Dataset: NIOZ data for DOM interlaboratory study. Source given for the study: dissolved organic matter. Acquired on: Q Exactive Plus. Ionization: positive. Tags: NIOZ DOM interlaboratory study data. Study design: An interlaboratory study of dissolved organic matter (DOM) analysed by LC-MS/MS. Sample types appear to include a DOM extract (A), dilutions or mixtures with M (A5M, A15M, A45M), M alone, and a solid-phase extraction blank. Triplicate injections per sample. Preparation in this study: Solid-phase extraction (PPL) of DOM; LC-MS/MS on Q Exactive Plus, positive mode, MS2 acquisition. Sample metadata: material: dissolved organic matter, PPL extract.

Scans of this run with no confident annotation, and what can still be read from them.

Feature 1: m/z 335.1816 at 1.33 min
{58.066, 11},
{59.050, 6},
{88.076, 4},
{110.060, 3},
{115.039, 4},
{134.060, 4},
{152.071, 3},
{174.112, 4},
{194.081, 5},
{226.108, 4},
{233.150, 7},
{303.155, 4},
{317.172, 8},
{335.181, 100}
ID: Tentative composition C14H27N2O7+. Another ion of the same compound would help confirm this.
Peak assignments: 58.066: C3H8N+ | 59.050: C3H7O+ | 88.076: C4H10NO+ | 110.060: C6H8NO+ | 115.039: C5H7O3+ | 134.060: C8H8NO+ | 152.071: C8H10NO2+ | 174.112: C8H16NO3+ | 226.108: C11H16NO4+ | 233.150: C10H21N2O4+ | 303.155: C13H23N2O6+ | 317.172: C14H25N2O6+ | 335.181: C14H27N2O7+ precursor

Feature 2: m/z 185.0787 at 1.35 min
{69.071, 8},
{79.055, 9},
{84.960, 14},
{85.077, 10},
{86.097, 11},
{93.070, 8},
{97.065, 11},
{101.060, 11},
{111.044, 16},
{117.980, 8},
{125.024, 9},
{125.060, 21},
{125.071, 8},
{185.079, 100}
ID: By mass alone: 125.071 C6H9N2O+, 125.024 C6H5O3+, 111.044 C6H7O2+, 101.060 C5H9O2+, 69.071 C5H9+.

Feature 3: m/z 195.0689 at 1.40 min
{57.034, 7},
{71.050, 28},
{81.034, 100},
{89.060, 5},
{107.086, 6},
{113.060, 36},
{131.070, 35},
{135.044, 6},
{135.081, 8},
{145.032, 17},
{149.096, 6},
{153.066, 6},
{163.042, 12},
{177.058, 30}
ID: Likely formula C7H14O4S ([M+H]+, ion C7H15O4S+).
Peak assignments: 57.034: C3H5O+ | 71.050: C4H7O+ | 81.034: C5H5O+ | 89.060: C4H9O2+ | 113.060: C6H9O2+ | 131.070: C6H11O3+ | 145.032: C6H9O2S+ | 163.042: C6H11O3S+ | 177.058: C7H13O3S+

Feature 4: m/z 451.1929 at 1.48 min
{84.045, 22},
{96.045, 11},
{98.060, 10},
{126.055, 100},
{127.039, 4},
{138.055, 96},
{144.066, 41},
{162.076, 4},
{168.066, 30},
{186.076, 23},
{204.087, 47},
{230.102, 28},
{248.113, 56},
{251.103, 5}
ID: Tentative composition C18H31N2O11+.
Peak assignments: 84.045: C4H6NO+ | 96.045: C5H6NO+ | 98.060: C5H8NO+ | 126.055: C6H8NO2+ | 127.039: C6H7O3+ | 138.055: C7H8NO2+ | 144.066: C6H10NO3+ | 168.066: C8H10NO3+ | 186.076: C8H12NO4+ | 204.087: C8H14NO5+ | 230.102: C10H16NO5+ | 248.113: C10H18NO6+

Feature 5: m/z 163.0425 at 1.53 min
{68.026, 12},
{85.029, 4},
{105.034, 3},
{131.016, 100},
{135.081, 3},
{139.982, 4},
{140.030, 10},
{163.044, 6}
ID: Likely formula C6H10O3S ([M+H]+, ion C6H11O3S+).
Peak assignments: 131.016: C5H7O2S+ | 163.044: C6H11O3S+ precursor

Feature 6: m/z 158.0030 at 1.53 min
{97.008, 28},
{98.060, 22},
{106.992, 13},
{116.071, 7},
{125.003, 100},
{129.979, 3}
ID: Unknown.

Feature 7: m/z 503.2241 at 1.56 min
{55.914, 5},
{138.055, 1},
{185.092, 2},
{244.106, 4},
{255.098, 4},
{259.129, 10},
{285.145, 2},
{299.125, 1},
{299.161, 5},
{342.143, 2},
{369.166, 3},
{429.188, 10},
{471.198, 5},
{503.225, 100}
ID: Neutral losses: CH4O to 471.198. By mass alone: 138.055 C7H8NO2+.

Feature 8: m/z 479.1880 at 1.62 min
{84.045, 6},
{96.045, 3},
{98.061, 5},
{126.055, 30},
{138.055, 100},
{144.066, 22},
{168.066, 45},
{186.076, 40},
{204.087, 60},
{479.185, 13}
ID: [M+H-H2O]+ of C19H32N2O13; probably (NAG)(NAM)-None, CC(=O)NC1C(OC2C(CO)OC(O)C(NC(C)=O)C2OC(C)C(=O)O)OC(CO)C(O)C1O or a near isomer.
Peak assignments: 84.045: C4H6NO+ | 98.061: C5H8NO+ | 126.055: C6H8NO2+ | 138.055: C7H8NO2+ | 144.066: C6H10NO3+ | 168.066: C8H10NO3+ | 186.076: C8H12NO4+ | 204.087: C8H14NO5+ | 479.185: C19H31N2O12+ precursor
Candidates, with the chance of each: (NAG)(NAM)-None, CC(=O)NC1C(OC2C(CO)OC(O)C(NC(C)=O)C2OC(C)C(=O)O)OC(CO)C(O)C1O as [M+H-H2O]+: 0.48 | (NAG)(anNAM)-None, CC(=O)NC1C(OC2C3COC(O3)C(NC(C)=O)C2OC(C)C(=O)O)OC(CO)C(O)C1O as [M+H]+: 0.07 | beta-MurNAc-(1->4)-GlcpNAc, CC(=O)NC1C(O)OC(CO)C(OC2OC(CO)C(O)C(OC(C)C(=O)O)C2NC(C)=O)C1O as [M+H-H2O]+: 0.07 | CC(=O)NC1C(OC(=O)C(C)OC2C(O)C(CO)OC(O)C2NC(C)=O)OC(CO)C(O)C1O as [M+H-H2O]+: 0.03 | something else: 0.35

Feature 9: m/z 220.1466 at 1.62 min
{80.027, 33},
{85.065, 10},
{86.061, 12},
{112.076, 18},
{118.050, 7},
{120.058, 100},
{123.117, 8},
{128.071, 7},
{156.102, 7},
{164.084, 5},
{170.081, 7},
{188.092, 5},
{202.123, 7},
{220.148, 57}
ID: Likely formula C11H22ClNO ([M+H]+, ion C11H23ClNO+).
Peak assignments: 80.027: C2H7ClN+ | 85.065: C5H9O+ | 86.061: C4H8NO+ | 120.058: C5H11ClN+ | 123.117: C9H15+ | 164.084: C7H15ClNO+ | 220.148: C11H23ClNO+ precursor
Candidates for C11H22ClNO [M+H]+, with the chance of each: CC1(C)CC(O)CC(C)(C)N1CCCl (in silico): 0.21 | something else: 0.79

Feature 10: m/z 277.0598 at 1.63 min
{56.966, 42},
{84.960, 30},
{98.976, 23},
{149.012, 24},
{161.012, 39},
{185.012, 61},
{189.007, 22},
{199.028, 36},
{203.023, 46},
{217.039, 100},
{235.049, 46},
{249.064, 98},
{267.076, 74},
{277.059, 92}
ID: Probably not a sample metabolite as such: calcium adduct ion, CaC9H17O7+.

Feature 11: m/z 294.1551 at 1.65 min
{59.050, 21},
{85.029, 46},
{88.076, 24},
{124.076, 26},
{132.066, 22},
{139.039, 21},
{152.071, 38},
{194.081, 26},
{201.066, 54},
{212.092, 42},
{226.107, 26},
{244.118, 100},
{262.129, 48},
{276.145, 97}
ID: Likely formula C12H23NO7 ([M+H]+, ion C12H24NO7+).
Peak assignments: 59.050: C3H7O+ | 85.029: C4H5O2+ | 88.076: C4H10NO+ | 124.076: C7H10NO+ | 132.066: C5H10NO3+ | 139.039: C7H7O3+ | 152.071: C8H10NO2+ | 194.081: C10H12NO3+ | 212.092: C10H14NO4+ | 244.118: C11H18NO5+ | 262.129: C11H20NO6+ | 276.145: C12H22NO6+
Candidates for C12H23NO7 [M+H]+, with the chance of each: COC1OC(C)C(NC(=O)C(O)CCO)C(O)C1OC: 0.06 | COC1OC(CO)C(O)C(O)C1CC1NCC(O)C1O: 0.05 | CC(C)CC(NC(C=O)C(O)C(O)C(O)CO)C(=O)O: 0.04 | something else: 0.85

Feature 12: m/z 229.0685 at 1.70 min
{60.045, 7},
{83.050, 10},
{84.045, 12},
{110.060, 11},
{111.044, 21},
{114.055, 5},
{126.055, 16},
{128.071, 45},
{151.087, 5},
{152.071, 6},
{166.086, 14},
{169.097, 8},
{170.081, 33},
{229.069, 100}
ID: By mass alone: 152.071 C8H10NO2+, 126.055 C6H8NO2+, 110.060 C6H8NO+, 84.045 C4H6NO+, 83.050 C5H7O+. Possible markers: 84.045 (glutamate or glutamine fragment).

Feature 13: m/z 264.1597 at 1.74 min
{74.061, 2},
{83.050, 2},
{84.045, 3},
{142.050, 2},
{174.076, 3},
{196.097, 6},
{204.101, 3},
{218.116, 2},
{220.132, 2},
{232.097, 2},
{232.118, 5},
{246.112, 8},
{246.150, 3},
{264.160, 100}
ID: Tentative composition C15H22NO3+.
Peak assignments: 74.061: C3H8NO+ | 83.050: C5H7O+ | 84.045: C4H6NO+ | 142.050: C6H8NO3+ | 196.097: C10H14NO3+ | 246.150: C15H20NO2+ | 264.160: C15H22NO3+ precursor

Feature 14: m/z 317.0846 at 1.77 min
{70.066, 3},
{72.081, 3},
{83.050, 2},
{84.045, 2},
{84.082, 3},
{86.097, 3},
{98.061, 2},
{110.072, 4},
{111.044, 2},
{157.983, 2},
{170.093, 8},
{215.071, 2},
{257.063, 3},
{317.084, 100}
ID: Neutral losses: C2H4O2 to 257.063. By mass alone: 170.093 C7H12N3O2+, 111.044 C6H7O2+, 110.072 C5H8N3+, 98.061 C5H8NO+, 86.097 C5H12N+, 84.045 C4H6NO+, 83.050 C5H7O+, 72.081 C4H10N+, 70.066 C4H8N+. Possible markers: 110.072 (histidine immonium), 86.097 (leucine or isoleucine immonium), 84.045 (glutamate or glutamine fragment).

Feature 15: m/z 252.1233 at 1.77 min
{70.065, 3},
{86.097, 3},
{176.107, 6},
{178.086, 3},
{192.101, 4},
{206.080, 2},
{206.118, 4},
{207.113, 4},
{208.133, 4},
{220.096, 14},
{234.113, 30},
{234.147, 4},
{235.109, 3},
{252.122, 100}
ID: Neutral losses: H2O to 234.113, CO2 to 208.133, CH2O2 to 206.118. By mass alone: 86.097 C5H12N+, 70.065 C4H8N+.

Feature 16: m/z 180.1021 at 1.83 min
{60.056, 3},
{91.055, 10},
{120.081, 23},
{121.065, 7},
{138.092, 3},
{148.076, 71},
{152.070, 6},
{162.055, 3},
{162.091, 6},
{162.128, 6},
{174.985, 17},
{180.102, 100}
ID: Likely formula C10H13NO2 ([M+H]+, ion C10H14NO2+).
Peak assignments: 91.055: C7H7+ | 120.081: C8H10N+ | 121.065: C8H9O+ | 148.076: C9H10NO+ | 152.070: C8H10NO2+ | 162.091: C10H12NO+ | 180.102: C10H14NO2+ precursor

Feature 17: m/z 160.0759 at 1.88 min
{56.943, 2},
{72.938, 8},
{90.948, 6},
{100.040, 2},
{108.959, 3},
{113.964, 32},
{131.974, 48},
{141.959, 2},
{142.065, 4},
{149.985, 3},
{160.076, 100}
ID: Tentative composition C10H10NO+. The call may need more than this one scan.

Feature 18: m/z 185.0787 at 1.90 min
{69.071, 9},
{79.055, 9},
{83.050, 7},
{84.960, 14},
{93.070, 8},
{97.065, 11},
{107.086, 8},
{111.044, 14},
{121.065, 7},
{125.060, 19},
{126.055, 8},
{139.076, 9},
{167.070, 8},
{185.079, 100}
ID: By mass alone: 126.055 C6H8NO2+, 111.044 C6H7O2+, 69.071 C5H9+.

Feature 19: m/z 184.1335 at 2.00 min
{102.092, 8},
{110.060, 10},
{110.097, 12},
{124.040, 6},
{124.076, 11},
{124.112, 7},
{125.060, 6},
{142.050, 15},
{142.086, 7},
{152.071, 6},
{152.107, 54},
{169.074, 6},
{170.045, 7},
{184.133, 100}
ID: Likely formula C10H17NO2 ([M+H]+, ion C10H18NO2+).
Peak assignments: 102.092: C5H12NO+ | 110.060: C6H8NO+ | 110.097: C7H12N+ | 124.076: C7H10NO+ | 124.112: C8H14N+ | 125.060: C7H9O2+ | 142.086: C7H12NO2+ | 152.107: C9H14NO+ | 184.133: C10H18NO2+ precursor

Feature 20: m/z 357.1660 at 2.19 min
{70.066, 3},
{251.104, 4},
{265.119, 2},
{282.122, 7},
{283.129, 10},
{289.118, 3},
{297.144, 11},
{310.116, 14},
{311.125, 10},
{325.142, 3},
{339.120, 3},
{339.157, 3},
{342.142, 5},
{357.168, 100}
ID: Neutral losses: H2O to 339.157, C2H6O to 311.125. By mass alone: 70.066 C4H8N+. Possible markers: 70.066 (proline immonium).

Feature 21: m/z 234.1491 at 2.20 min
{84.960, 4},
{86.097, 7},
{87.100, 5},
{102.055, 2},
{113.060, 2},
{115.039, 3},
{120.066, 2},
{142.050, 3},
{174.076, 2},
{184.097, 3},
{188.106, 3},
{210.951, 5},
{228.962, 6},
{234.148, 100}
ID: Composition C14H20NO2+; not identified further.

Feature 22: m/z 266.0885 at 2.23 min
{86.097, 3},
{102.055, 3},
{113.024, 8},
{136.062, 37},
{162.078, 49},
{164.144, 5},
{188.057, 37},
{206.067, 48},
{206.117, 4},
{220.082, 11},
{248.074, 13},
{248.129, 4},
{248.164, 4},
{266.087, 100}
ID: Neutral losses: C2H4O2 to 206.067. By mass alone: 162.078 C7H8N5+, 136.062 C5H6N5+, 113.024 C5H5O3+, 102.055 C4H8NO2+. Possible markers: 136.062 (protonated adenine).

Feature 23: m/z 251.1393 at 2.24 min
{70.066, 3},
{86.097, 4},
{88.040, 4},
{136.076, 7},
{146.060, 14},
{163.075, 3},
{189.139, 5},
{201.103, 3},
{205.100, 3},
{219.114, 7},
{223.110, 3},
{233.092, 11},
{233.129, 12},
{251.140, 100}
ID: Tentative composition C13H19N2O3+.
Peak assignments: 70.066: C4H8N+ | 86.097: C5H12N+ | 88.040: C3H6NO2+ | 136.076: C8H10NO+ | 146.060: C9H8NO+ | 163.075: C10H11O2+ | 189.139: C12H17N2+ | 201.103: C12H13N2O+ | 219.114: C12H15N2O2+ | 233.129: C13H17N2O2+ | 251.140: C13H19N2O3+ precursor
Candidates for C13H18N2O3 [M+H]+, with the chance of each: Heptabarb, CCC1(C2=CCCCCC2)C(=O)NC(=O)NC1=O: 0.24 | Hydroxyfungerin B, COC(=O)C=Cc1c(CC=C(C)CO)ncn1C: 0.05 | Hydroxyfungerin A, COC(=O)C=Cc1ncn(C)c1CC=C(C)CO: 0.04 | something else: 0.67

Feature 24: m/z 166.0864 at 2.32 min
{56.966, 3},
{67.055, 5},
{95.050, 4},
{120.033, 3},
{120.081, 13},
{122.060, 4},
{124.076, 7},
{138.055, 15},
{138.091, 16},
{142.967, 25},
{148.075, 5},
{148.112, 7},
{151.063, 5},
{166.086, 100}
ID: Composition C9H12NO2+; not identified further.
Peak assignments: 67.055: C5H7+ | 95.050: C6H7O+ | 120.081: C8H10N+ | 122.060: C7H8NO+ | 124.076: C7H10NO+ | 138.055: C7H8NO2+ | 138.091: C8H12NO+ | 148.075: C9H10NO+ | 151.063: C8H9NO2+• | 166.086: C9H12NO2+ precursor

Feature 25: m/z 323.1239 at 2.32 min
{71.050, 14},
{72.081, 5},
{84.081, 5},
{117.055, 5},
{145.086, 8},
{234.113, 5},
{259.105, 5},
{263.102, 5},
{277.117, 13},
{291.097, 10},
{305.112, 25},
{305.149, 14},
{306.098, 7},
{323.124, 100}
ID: Tentative composition C15H19N2O6+.
Peak assignments: 71.050: C4H7O+ | 72.081: C4H10N+ | 84.081: C5H10N+ | 117.055: C5H9O3+ | 145.086: C7H13O3+ | 234.113: C13H16NO3+ | 259.105: C11H17NO6+• | 306.098: C15H16NO6+ | 323.124: C15H19N2O6+ precursor

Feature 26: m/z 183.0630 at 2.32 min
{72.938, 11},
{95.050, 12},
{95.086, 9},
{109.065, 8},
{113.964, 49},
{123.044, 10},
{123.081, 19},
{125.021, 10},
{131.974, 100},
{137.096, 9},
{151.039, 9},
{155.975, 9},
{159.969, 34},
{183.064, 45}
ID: Tentative composition C7H12NaO4+. Much of the strong signal is not assigned to this ion.

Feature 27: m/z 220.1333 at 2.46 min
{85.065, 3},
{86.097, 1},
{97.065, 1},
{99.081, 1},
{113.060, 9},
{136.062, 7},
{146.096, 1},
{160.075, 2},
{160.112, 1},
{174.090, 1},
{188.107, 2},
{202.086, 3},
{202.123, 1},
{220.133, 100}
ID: Likely formula C13H17NO2 ([M+H]+, ion C13H18NO2+).
Peak assignments: 85.065: C5H9O+ | 86.097: C5H12N+ | 97.065: C6H9O+ | 99.081: C6H11O+ | 113.060: C6H9O2+ | 146.096: C10H12N+ | 160.075: C10H10NO+ | 160.112: C11H14N+ | 188.107: C12H14NO+ | 202.123: C13H16NO+ | 220.133: C13H18NO2+ precursor

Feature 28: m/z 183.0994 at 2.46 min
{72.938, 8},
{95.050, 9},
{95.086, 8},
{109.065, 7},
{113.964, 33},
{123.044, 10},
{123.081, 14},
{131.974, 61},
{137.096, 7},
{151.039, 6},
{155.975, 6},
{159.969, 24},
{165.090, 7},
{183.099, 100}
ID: Neutral losses: H2O to 165.090. By mass alone: 123.044 C7H7O2+, 109.065 C7H9O+.

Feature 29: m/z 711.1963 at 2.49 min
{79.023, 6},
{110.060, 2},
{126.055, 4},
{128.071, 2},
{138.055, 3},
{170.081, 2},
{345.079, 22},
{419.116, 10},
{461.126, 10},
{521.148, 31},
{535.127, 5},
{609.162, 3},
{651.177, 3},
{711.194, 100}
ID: By mass alone: 170.081 C8H12NO3+, 138.055 C7H8NO2+, 128.071 C6H10NO2+, 126.055 C6H8NO2+, 110.060 C6H8NO+.
